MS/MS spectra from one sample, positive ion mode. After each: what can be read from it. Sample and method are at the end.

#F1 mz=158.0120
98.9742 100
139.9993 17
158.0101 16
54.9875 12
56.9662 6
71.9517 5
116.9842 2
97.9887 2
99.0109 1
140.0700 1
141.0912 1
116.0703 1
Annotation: Reads as inorganic or metal-containing ion. Confidence 0.80. Retention time: 0.2 min.

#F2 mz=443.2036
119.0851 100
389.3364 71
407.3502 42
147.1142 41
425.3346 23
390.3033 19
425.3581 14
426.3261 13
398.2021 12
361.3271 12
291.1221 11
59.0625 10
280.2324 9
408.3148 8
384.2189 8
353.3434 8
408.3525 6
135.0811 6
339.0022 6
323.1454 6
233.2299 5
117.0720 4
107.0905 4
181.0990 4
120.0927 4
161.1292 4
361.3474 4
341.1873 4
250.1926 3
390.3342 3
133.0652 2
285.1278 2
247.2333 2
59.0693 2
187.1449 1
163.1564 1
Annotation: Low-mass fragments fit 135.0811 C9H11O+, 119.0851 C9H11+. Retention time: 0.8 min.

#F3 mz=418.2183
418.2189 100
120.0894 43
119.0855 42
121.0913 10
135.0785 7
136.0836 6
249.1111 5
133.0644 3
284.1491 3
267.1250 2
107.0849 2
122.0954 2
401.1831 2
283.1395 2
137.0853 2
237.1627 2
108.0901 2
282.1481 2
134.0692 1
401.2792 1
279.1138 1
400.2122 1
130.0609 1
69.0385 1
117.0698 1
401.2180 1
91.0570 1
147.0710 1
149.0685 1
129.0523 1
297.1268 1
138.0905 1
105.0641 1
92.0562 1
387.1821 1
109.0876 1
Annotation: Low-mass fragments fit 119.0855 C9H11+, 107.0849 C8H11+. Retention time: 0.8 min.

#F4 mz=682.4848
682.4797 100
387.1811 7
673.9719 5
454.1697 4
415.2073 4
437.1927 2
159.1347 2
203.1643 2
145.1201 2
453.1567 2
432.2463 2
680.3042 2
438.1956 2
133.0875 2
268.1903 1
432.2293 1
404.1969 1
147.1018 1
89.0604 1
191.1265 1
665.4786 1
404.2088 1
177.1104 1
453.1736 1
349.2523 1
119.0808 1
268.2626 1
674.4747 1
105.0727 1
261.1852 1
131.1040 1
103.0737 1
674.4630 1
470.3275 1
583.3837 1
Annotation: Low-mass fragments fit 147.1018 C7H15O3+, 119.0808 C4H11N2O2+, 89.0604 C4H9O2+. Commonly read as 89.0604 (polyethylene glycol unit), though other structures fit. Retention time: 0.6 min.

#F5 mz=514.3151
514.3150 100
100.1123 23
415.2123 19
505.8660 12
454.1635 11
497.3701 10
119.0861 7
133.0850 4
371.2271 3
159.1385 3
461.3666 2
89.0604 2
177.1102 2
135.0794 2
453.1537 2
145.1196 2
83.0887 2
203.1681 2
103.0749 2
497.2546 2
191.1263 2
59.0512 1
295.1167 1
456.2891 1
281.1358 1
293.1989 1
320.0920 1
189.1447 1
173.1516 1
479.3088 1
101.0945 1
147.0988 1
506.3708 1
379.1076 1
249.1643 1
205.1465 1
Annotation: Low-mass fragments fit 159.1385 C9H19O2+, 119.0861 C9H11+, 100.1123 C6H14N+, 89.0604 C4H9O2+. Retention time: 0.9 min.

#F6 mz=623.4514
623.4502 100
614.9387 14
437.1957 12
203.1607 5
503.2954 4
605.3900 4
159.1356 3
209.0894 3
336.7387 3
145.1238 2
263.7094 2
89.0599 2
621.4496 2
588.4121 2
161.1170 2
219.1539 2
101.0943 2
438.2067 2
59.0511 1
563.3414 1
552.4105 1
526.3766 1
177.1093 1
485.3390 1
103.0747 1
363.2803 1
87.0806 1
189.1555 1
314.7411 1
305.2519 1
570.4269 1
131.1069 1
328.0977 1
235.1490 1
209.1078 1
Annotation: Precursor loses H2O + NH3 to 588.4121. Low-mass fragments fit 131.1069 C7H15O2+, 89.0599 C4H9O2+. Retention time: 0.9 min.

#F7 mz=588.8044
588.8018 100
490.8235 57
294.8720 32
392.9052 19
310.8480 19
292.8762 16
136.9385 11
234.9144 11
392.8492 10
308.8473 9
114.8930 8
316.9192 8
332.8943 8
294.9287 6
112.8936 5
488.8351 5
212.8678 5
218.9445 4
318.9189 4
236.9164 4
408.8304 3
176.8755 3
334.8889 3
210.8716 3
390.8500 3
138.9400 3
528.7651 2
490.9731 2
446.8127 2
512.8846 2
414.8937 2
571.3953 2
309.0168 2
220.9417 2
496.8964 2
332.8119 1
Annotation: Reads as inorganic or metal-containing ion. Confidence 0.80. Retention time: 0.4 min.

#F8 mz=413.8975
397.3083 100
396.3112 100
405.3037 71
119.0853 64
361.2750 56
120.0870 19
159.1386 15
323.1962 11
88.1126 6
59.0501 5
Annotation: Low-mass fragments fit 159.1386 C9H19O2+, 119.0853 C9H11+, 88.1126 C5H14N+. Retention time: 0.6 min.

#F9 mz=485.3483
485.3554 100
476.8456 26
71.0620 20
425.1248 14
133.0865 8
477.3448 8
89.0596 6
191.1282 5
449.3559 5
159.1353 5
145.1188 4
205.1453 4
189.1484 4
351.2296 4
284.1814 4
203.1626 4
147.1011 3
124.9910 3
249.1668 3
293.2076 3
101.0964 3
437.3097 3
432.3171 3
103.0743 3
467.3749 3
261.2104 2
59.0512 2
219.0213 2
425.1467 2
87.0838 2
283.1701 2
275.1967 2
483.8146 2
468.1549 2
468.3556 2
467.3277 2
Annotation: Low-mass fragments fit 133.0865 C6H13O3+, 101.0964 C6H13O+, 89.0596 C4H9O2+. Commonly read as 133.0865 (polyethylene glycol unit), 89.0596 (polyethylene glycol unit), though other structures fit. Retention time: 0.6 min.

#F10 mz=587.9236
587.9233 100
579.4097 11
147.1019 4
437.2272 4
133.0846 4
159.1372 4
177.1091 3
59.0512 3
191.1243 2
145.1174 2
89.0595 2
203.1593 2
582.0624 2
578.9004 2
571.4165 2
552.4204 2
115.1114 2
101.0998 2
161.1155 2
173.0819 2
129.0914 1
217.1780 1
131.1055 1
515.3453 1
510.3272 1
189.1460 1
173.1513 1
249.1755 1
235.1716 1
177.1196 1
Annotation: Low-mass fragments fit 147.1019 C7H15O3+, 129.0914 C7H13O2+, 89.0595 C4H9O2+. Commonly read as 89.0595 (polyethylene glycol unit), though other structures fit. Retention time: 0.7 min.

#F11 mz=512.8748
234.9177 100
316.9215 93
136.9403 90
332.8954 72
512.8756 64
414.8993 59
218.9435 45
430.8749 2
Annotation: Reads as inorganic or metal-containing ion. Confidence 0.80. Retention time: 0.4 min.

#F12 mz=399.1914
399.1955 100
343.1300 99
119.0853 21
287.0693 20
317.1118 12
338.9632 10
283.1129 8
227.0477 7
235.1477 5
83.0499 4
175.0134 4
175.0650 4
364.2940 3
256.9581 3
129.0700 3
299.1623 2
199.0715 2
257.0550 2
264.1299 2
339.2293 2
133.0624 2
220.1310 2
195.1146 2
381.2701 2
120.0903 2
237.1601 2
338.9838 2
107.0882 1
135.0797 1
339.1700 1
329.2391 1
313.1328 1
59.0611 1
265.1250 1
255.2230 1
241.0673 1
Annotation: Ranked ion formulas (unconfirmed): C22H27N2O5+, score 0.17. Low-mass fragments fit 119.0853 C9H11+. Retention time: 1.0 min.

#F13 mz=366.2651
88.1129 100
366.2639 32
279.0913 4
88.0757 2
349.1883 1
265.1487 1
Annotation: Best ion formula, uncertain: C21H36NO4+. Confidence 0.85. Retention time: 1.0 min.

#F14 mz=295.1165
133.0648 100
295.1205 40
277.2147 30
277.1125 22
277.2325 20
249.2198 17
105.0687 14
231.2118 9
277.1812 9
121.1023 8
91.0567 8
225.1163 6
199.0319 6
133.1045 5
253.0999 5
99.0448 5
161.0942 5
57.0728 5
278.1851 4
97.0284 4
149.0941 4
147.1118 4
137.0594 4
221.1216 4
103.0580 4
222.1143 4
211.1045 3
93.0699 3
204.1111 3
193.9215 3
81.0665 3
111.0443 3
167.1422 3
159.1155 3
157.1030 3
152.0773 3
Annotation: Best ion formula, uncertain: C15H19O6+. The call may need more than this one scan. Retention time: 0.8 min.

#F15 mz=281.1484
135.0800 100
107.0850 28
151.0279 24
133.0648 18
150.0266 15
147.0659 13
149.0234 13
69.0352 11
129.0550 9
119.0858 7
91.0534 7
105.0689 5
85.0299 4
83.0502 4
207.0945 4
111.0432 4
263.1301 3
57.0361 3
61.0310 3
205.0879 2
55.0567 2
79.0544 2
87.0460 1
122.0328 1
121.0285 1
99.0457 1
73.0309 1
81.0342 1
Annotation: Ranked ion formulas (unconfirmed): C14H21N2O4+, score 0.16. Low-mass fragments fit 129.0550 C6H9O3+, 119.0858 C9H11+, 107.0850 C8H11+. Retention time: 0.7 min.

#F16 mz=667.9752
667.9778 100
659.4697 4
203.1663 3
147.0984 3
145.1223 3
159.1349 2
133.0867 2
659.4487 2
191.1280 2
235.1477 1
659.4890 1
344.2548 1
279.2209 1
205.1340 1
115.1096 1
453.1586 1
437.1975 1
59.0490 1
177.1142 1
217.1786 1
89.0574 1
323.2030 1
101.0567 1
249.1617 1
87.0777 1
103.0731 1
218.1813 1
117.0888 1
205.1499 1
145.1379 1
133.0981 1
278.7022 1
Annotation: Low-mass fragments fit 133.0867 C6H13O3+, 59.0490 C3H7O+. Commonly read as 133.0867 (polyethylene glycol unit), though other structures fit. Retention time: 0.8 min.

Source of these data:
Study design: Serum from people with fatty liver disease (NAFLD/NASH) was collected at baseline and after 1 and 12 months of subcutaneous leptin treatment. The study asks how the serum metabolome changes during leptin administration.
Sample: method: positive mode QTOF; run type: pooled QC
Title: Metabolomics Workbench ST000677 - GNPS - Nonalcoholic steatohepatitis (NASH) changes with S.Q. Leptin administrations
